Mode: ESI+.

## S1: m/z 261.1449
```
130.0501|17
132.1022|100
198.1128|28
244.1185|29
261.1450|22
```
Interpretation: Tentatively gamma-Glutamylleucine, CC(C)CC(NC(=O)CCC(N)C(=O)O)C(=O)O or a related isomer (C11H20N2O5, [M+H]+). Likely class: Carboxylic acids and derivatives. Retention 1.0 min.
Annotated peaks: 130.0501 C5H8NO3+ loss of C6H13NO2 | 132.1022 C6H14NO2+ loss of C5H7NO3 | 198.1128 C10H16NO3+ loss of CH5NO2 | 244.1185 C11H18NO5+ loss of NH3 | 261.1450 precursor
Candidates for C11H20N2O5 [M+H]+, with the chance of each: gamma-Glutamylleucine, CC(C)CC(NC(=O)CCC(N)C(=O)O)C(=O)O 0.67 | gamma-Glu-Ile, CCC(C)C(NC(=O)CCC(N)C(=O)O)C(=O)O 0.09 | other 0.24

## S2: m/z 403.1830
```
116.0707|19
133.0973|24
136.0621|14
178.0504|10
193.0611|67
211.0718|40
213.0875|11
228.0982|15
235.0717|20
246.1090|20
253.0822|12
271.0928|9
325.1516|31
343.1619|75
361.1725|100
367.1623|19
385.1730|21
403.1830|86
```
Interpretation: C16H27N4O8+; most likely C16H26N4O8 as [M+H]+. No structure assigned. Retention 0.9 min.
Annotated peaks: 116.0707 C5H10NO2+ | 133.0973 C5H13N2O2+ | 178.0504 C9H8NO3+ | 193.0611 C9H9N2O3+ | 211.0718 C9H11N2O4+ loss of C7H16N2O4 | 213.0875 C9H13N2O4+ loss of C7H14N2O4 | 228.0982 C9H14N3O4+ loss of C7H13NO4 | 246.1090 C9H16N3O5+ loss of C7H11NO3 | 253.0822 C11H13N2O5+ loss of C5H14N2O3 | 271.0928 C11H15N2O6+ loss of C5H12N2O2 | 325.1516 C14H21N4O5+ loss of C2H6O3 | 343.1619 C14H23N4O6+ loss of C2H4O2 | 361.1725 C14H25N4O7+ loss of C2H2O | 367.1623 C16H23N4O6+ loss of 2 H2O | 385.1730 C16H25N4O7+ loss of H2O | 403.1830 precursor
Candidates, with the chance of each: CC(=O)N(O)CCCNC(=O)CC1(O)CC(=O)N(CCCN(O)C(C)=O)C1=O as [M+H]+ 0.30 | Schizokinen, CC(=O)N(O)CCCNC(=O)CC(O)(CC(=O)NCCCN(O)C(C)=O)C(=O)O as [M+H-H2O]+ 0.25 | other 0.45

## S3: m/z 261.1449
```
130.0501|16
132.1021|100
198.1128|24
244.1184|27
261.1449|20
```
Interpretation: Tentatively gamma-Glutamylleucine, CC(C)CC(NC(=O)CCC(N)C(=O)O)C(=O)O or a related isomer (C11H20N2O5, [M+H]+). Retention 1.1 min.
Annotated peaks: 130.0501 C5H8NO3+ loss of C6H13NO2 | 132.1021 C6H14NO2+ loss of C5H7NO3 | 198.1128 C10H16NO3+ loss of CH5NO2 | 244.1184 C11H18NO5+ loss of NH3 | 261.1449 precursor
Candidates for C11H20N2O5 [M+H]+, with the chance of each: gamma-Glutamylleucine, CC(C)CC(NC(=O)CCC(N)C(=O)O)C(=O)O 0.67 | gamma-Glu-Ile, CCC(C)C(NC(=O)CCC(N)C(=O)O)C(=O)O 0.09 | other 0.24

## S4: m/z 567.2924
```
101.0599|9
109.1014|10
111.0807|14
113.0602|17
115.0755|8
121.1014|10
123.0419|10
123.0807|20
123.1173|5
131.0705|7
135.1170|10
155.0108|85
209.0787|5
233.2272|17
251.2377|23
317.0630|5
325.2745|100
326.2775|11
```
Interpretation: C28H43N2O10+; most likely C28H42N2O10 as [M+H]+. No structure assigned. A better scan would help confirm this. Retention 7.3 min.
Annotated peaks: 101.0599 C5H9O2+ | 109.1014 C8H13+ | 111.0807 C7H11O+ | 113.0602 C6H9O2+ | 115.0755 C6H11O2+ | 121.1014 C9H13+ | 123.1173 C9H15+ | 131.0705 C6H11O3+ | 135.1170 C10H15+ | 233.2272 C17H29+ | 251.2377 C17H31O+ | 317.0630 C11H13N2O9+ | 325.2745 C20H37O3+

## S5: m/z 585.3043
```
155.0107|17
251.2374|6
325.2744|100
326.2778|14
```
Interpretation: Tentatively the lipid LPI 17:1 (C26H49O12P, [M+H]+). Retention 7.3 min.
Annotated peaks: 155.0107 C3H8O5P+ | 251.2374 C17H31O+ | 325.2744 C20H37O3+

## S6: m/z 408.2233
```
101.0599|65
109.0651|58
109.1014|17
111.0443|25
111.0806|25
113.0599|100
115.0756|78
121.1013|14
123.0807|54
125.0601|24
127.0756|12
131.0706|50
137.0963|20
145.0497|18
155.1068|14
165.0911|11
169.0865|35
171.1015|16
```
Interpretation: C18H34NO9+; most likely C18H30O9 as [M+NH4]+. No structure assigned. Retention 4.7 min.
Annotated peaks: 101.0599 C5H9O2+ | 109.0651 C7H9O+ | 109.1014 C8H13+ | 111.0443 C6H7O2+ | 111.0806 C7H11O+ | 113.0599 C6H9O2+ | 115.0756 C6H11O2+ | 121.1013 C9H13+ | 125.0601 C7H9O2+ | 127.0756 C7H11O2+ | 131.0706 C6H11O3+ | 137.0963 C9H13O+ | 145.0497 C6H9O4+ | 155.1068 C9H15O2+ | 165.0911 C10H13O2+ | 169.0865 C9H13O3+ | 171.1015 C9H15O3+

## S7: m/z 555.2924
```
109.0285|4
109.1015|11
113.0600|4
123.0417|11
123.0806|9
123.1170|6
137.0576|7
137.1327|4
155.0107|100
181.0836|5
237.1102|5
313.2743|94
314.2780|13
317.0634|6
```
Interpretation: Likely the lipid LPI 16:0 (C25H49O12P, [M+H-H2O]+). A better scan would help confirm this. Retention 7.2 min.
Annotated peaks: 109.0285 C6H5O2+ | 109.1015 C8H13+ | 113.0600 C6H9O2+ | 123.1170 C9H15+ | 137.1327 C10H17+ | 155.0107 C3H8O5P+ | 313.2743 C19H37O3+ | 317.0634 C9H18O10P+

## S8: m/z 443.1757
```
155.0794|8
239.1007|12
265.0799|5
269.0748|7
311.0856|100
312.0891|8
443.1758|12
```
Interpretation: [M+Na]+ of C16H28N4O9, probably Schizokinen, CC(=O)N(O)CCCNC(=O)CC(O)(CC(=O)NCCCN(O)C(C)=O)C(=O)O. Retention 0.8 min.
Annotated peaks: 155.0794 C5H12N2NaO2+ | 239.1007 C9H16N2NaO4+ | 265.0799 C10H14N2NaO5+ loss of C6H14N2O4 | 269.0748 C9H14N2NaO6+ loss of C7H14N2O3 | 311.0856 C11H16N2NaO7+ loss of C5H12N2O2 | 443.1758 precursor
Candidates for C16H28N4O9 [M+Na]+, with the chance of each: Schizokinen, CC(=O)N(O)CCCNC(=O)CC(O)(CC(=O)NCCCN(O)C(C)=O)C(=O)O 0.72 | CC(CCN(O)C=O)NC(=O)CC(O)(CC(=O)NC(C)CCN(O)C=O)C(=O)O 0.06 | other 0.22

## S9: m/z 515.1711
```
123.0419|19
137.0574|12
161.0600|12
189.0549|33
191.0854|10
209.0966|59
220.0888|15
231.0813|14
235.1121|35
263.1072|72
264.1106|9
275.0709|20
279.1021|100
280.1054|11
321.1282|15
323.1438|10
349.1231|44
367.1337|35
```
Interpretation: C30H27O8+; most likely C30H26O8 as [M+H]+. No structure assigned. Retention 6.8 min.
Annotated peaks: 161.0600 C10H9O2+ | 189.0549 C11H9O3+ | 191.0854 C15H11+ | 209.0966 C15H13O+ | 220.0888 C16H12O+• | 231.0813 C17H11O+ | 235.1121 C17H15O+ | 263.1072 C18H15O2+ | 275.0709 C18H11O3+ | 279.1021 C18H15O3+ | 321.1282 C24H17O+ loss of C6H10O7 | 323.1438 C24H19O+ loss of C6H8O7 | 349.1231 C25H17O2+ loss of C5H10O6 | 367.1337 C25H19O3+ loss of C5H8O5

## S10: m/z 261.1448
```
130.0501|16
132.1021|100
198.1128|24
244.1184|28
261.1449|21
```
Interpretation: Tentatively gamma-Glutamylleucine, CC(C)CC(NC(=O)CCC(N)C(=O)O)C(=O)O or a related isomer (C11H20N2O5, [M+H]+). Retention 1.2 min.
Annotated peaks: 130.0501 C5H8NO3+ loss of C6H13NO2 | 132.1021 C6H14NO2+ loss of C5H7NO3 | 198.1128 C10H16NO3+ loss of CH5NO2 | 244.1184 C11H18NO5+ loss of NH3 | 261.1449 precursor
Candidates for C11H20N2O5 [M+H]+, with the chance of each: gamma-Glutamylleucine, CC(C)CC(NC(=O)CCC(N)C(=O)O)C(=O)O 0.67 | gamma-Glu-Ile, CCC(C)C(NC(=O)CCC(N)C(=O)O)C(=O)O 0.09 | other 0.24

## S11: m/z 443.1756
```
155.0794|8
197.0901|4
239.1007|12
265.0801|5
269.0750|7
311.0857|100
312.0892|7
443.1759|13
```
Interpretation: [M+Na]+ of C16H28N4O9, probably Schizokinen, CC(=O)N(O)CCCNC(=O)CC(O)(CC(=O)NCCCN(O)C(C)=O)C(=O)O. Retention 1.0 min.
Annotated peaks: 155.0794 C5H12N2NaO2+ | 197.0901 C7H14N2NaO3+ | 239.1007 C9H16N2NaO4+ | 265.0801 C10H14N2NaO5+ loss of C6H14N2O4 | 269.0750 C9H14N2NaO6+ loss of C7H14N2O3 | 443.1759 precursor
Candidates for C16H28N4O9 [M+Na]+, with the chance of each: Schizokinen, CC(=O)N(O)CCCNC(=O)CC(O)(CC(=O)NCCCN(O)C(C)=O)C(=O)O 0.72 | CC(CCN(O)C=O)NC(=O)CC(O)(CC(=O)NC(C)CCN(O)C=O)C(=O)O 0.06 | other 0.22

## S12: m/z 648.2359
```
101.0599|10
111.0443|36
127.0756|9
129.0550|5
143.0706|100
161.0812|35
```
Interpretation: Ranked ion formulas (unconfirmed): C24H42NO19+ (91% of fragment height). If C24H42NO19+: assigned ions: 161.0812 C7H13O4+, 143.0706 C7H11O3+, 129.0550 C6H9O3+, 127.0756 C7H11O2+, 111.0443 C6H7O2+, 101.0599 C5H9O2+. Retention 0.8 min.

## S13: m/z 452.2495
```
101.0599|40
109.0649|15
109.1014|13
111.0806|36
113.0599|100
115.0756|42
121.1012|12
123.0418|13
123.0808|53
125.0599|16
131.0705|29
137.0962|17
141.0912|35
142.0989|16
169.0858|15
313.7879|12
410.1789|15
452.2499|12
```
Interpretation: Best ion formula, uncertain: C20H38NO10+. Retention 6.4 min.
Annotated peaks: 101.0599 C5H9O2+ | 109.0649 C7H9O+ | 109.1014 C8H13+ | 111.0806 C7H11O+ | 113.0599 C6H9O2+ | 115.0756 C6H11O2+ | 121.1012 C9H13+ | 125.0599 C7H9O2+ | 131.0705 C6H11O3+ | 137.0962 C9H13O+ | 141.0912 C8H13O2+ | 169.0858 C9H13O3+ | 452.2499 precursor

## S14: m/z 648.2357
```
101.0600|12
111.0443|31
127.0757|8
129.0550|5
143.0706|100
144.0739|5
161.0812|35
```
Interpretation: Ranked ion formulas (unconfirmed): C24H42NO19+ (91% of fragment height). If C24H42NO19+: fragment formulas: 161.0812 C7H13O4+, 143.0706 C7H11O3+, 129.0550 C6H9O3+, 127.0757 C7H11O2+, 111.0443 C6H7O2+, 101.0600 C5H9O2+. Retention 1.0 min.

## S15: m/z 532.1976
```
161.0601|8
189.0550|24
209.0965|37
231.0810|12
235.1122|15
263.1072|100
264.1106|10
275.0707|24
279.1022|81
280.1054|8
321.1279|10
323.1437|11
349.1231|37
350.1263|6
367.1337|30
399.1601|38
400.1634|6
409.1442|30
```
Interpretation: Best ion formula, uncertain: C30H30NO8+. This ion alone may not settle the call. Retention 6.8 min.
Annotated peaks: 161.0601 C10H9O2+ | 189.0550 C11H9O3+ | 209.0965 C15H13O+ | 231.0810 C17H11O+ | 235.1122 C17H15O+ | 263.1072 C18H15O2+ | 275.0707 C18H11O3+ | 279.1022 C18H15O3+ | 321.1279 C24H17O+ | 323.1437 C24H19O+ | 349.1231 C25H17O2+ loss of C5H13NO6 | 367.1337 C25H19O3+ loss of C5H11NO5 | 399.1601 C26H23O4+ loss of C4H7NO4 | 409.1442 C27H21O4+ loss of C3H9NO4

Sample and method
Organism or sample type: Streptomyces sp.
Acquired on: Q Exactive
Run details: medium: ISP-2 agar; material: culture extract; time: 14 days; extract: methanol; method: C18 reversed phase, positive mode DDA, Q Exactive
Project: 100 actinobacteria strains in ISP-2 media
